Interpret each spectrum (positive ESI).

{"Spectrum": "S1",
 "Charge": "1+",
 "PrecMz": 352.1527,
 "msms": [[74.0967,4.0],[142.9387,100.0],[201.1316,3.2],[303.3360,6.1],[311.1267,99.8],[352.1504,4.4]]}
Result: Tentative formulas, best first: C15H31NO2PS2+, score 0.12. RT = 13.6 min

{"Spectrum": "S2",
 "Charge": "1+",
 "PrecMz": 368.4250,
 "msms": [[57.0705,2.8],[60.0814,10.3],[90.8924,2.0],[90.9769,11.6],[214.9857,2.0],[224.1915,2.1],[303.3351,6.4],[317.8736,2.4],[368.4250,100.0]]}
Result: Small ions: 60.0814 C3H10N+, 57.0705 C4H9+. RT = 14.0 min

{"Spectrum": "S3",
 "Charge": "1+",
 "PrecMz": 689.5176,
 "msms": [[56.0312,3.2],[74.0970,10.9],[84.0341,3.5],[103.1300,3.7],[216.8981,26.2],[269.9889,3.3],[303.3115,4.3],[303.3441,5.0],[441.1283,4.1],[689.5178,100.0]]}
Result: Ion formula C36H74NaO10+; adduct and structure open. Another ion of the same compound would help confirm this. RT = 11.9 min

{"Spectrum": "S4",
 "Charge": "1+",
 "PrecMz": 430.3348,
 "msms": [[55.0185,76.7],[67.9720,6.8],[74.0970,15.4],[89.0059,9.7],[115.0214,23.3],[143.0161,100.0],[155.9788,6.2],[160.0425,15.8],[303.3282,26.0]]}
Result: Tentative formulas, best first: C24H48NO3S+, score 0.84. The first would be C24H47NO3S as [M+H]+. Assuming C24H48NO3S+: fragments: 160.0425 C6H10NO2S+, 143.0161 C6H7O2S+, 115.0214 C5H7OS+, 89.0059 C3H5OS+, 74.0970 C4H12N+, 55.0185 C3H3O+. RT = 11.6 min

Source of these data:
Source given for the study: environmental samples
Mass spectrometer: Q Exactive HF
Preparation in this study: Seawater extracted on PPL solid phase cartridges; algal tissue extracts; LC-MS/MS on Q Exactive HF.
Sample metadata: water position: Benthos; material: seawater dissolved organic matter; extract: PPL solid phase extraction; setting: kelp forest site 2
Study: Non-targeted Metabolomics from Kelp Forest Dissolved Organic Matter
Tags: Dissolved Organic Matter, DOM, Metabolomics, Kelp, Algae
